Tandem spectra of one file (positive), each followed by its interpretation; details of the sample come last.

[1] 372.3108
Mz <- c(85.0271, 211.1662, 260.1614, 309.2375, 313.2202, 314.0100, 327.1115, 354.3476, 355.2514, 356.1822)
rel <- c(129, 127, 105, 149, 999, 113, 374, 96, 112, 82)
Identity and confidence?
Tentative composition C21H42NO4+. This scan alone may not settle the call. Some main peaks are unassigned, so the spectrum may be mixed. tR 13.1 min.

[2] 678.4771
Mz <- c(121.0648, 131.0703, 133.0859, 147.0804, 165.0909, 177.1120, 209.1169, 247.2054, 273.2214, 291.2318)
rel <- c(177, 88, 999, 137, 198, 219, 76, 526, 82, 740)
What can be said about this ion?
Tentatively CCCCCCCCCc1ccc(OCCOCCOCCOCCOCCOCCOCCOCCOCCOCCO)cc1 or a related isomer (C35H64O11, [M+NH4]+). Likely class: Phenol ethers. Confidence 0.53. tR 14.6 min.
Peak formulas, by exact mass: 291.2318 = C19H31O2+; 273.2214 = C19H29O+; 247.2054 = C17H27O+; 209.1169 = C12H17O3+; 177.1120 = C8H17O4+; 165.0909 = C10H13O2+; 147.0804 = C10H11O+; 133.0859 = C6H13O3+; 131.0703 = C6H11O3+; 121.0648 = C8H9O+
Structure candidates for C35H64O11 [M+NH4]+, most likely first: CCCCCCCCCc1ccc(OCCOCCOCCOCCOCCOCCOCCOCCOCCOCCO)cc1 (0.18); CC(C)CC(C)CC(C)c1ccc(OCCOCCOCCOCCOCCOCCOCCOCCOCCOCCO)cc1 (0.06); CCC(C)CCC(CC)c1ccc(OCCOCCOCCOCCOCCOCCOCCOCCOCCOCCO)cc1 (0.06); CCCCCCC(C)(C)c1ccc(OCCOCCOCCOCCOCCOCCOCCOCCOCCOCCO)cc1 (0.04); CC(C)CCCCCCc1ccc(OCCOCCOCCOCCOCCOCCOCCOCCOCCOCCO)cc1 (0.03); none of these (0.63)

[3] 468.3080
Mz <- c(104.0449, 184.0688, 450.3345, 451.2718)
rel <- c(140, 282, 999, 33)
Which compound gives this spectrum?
Composition C22H47NO7P+; not identified further. Some main peaks are unassigned, so the spectrum may be mixed. tR 12.8 min.

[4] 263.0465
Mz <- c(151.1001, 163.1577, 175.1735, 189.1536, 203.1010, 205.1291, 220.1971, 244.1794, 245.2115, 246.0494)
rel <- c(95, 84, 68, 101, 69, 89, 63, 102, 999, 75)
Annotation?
Tentative composition C13H12O4P+. This scan alone may not settle the call. Some main peaks are unassigned, so the spectrum may be mixed. tR 12.6 min.

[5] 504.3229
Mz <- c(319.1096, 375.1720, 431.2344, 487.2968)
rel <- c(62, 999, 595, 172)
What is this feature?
Tentative composition C29H47NO4P+. Confidence 0.59. tR 12.4 min.
Peak formulas, by exact mass: 487.2968 = C29H44O4P+; 431.2344 = C25H36O4P+; 375.1720 = C21H28O4P+; 319.1096 = C17H20O4P+
Structure candidates for C29H43O4P [M+NH4]+, most likely first: CC(C)(C)c1cc2c(c(C(C)(C)C)c1)OP(=O)(O)Oc1c(cc(C(C)(C)C)cc1C(C)(C)C)C2 (0.39); none of these (0.61)

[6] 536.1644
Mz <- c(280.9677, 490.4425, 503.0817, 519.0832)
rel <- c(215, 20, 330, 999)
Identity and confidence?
Reads as siloxane background ion. This scan alone may not settle the call. Confidence 0.93. tR 13.5 min.

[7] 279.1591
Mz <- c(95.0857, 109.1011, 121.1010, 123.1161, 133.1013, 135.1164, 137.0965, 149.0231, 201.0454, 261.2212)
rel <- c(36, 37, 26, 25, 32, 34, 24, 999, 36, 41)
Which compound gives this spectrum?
C16H23O4+; most likely C16H22O4 as [M+H]+. No structure assigned. Likely class: Benzene and substituted derivatives. Confidence 0.97. tR 12.9 min.
Peak formulas, by exact mass: 149.0231 = C8H5O3+
Structure candidates for C16H22O4 [M+H]+, most likely first: Dibutyl phthalate, CCCCOC(=O)c1ccccc1C(=O)OCCCC (0.30); Diisobutyl phthalate, CC(C)COC(=O)c1ccccc1C(=O)OCC(C)C (0.07); MEHP, CCCCC(CC)COC(=O)c1ccccc1C(=O)O (0.05); none of these (0.58)

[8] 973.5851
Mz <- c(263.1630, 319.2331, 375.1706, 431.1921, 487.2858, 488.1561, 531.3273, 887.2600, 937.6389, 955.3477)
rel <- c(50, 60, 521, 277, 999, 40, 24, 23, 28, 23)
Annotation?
Tentative composition C58H87O8P2+. Another ion of the same compound would help confirm this. Confidence 0.57. tR 12.7 min.
Peak formulas, by exact mass: 487.2858 = C32H39O4+; 263.1630 = C16H23O3+

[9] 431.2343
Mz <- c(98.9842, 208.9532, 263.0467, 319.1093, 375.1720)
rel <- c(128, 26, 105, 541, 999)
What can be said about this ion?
Precursor loses C4H8 to 375.1720. Formula candidates: C25H36O4P+ (90% of fragment height). tR 12.5 min.

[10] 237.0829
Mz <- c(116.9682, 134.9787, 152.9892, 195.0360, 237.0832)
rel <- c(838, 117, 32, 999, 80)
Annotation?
Likely calcium adduct ion: CaC8H21O3S+. Confidence 0.93. tR 13.0 min.

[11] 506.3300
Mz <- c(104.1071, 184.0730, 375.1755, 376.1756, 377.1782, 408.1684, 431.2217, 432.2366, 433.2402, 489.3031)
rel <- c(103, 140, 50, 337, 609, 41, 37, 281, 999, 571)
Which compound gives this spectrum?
Precursor loses NH3 to 489.3031. Small ions: 104.1071 C5H14NO+. tR 12.9 min.

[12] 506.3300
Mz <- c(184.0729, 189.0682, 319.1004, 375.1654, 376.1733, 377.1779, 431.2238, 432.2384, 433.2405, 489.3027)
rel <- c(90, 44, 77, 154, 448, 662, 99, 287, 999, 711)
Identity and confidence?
Not annotated. tR 13.9 min.

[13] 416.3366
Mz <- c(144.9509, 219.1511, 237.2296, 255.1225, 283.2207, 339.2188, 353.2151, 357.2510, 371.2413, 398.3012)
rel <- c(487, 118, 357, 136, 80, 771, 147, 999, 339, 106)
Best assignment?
Tentative composition C23H46NO5+. This scan alone may not settle the call. tR 13.0 min.

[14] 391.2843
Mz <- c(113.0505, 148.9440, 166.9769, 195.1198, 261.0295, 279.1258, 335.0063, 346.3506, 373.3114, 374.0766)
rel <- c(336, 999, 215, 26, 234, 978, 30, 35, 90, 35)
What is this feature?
Tentative composition C24H39O4+. This scan alone may not settle the call. Some main peaks are unassigned, so the spectrum may be mixed. tR 14.3 min.

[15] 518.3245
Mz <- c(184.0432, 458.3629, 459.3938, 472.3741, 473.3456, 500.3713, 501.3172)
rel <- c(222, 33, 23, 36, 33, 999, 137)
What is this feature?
Composition C26H49NO7P+; not identified further. This scan alone may not settle the call. Some main peaks are unassigned, so the spectrum may be mixed. tR 13.0 min.

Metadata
Organism: Mus musculus
Mass spectrometer: LTQ Orbitrap Velos
Time: 7 days
Material: lung
Method: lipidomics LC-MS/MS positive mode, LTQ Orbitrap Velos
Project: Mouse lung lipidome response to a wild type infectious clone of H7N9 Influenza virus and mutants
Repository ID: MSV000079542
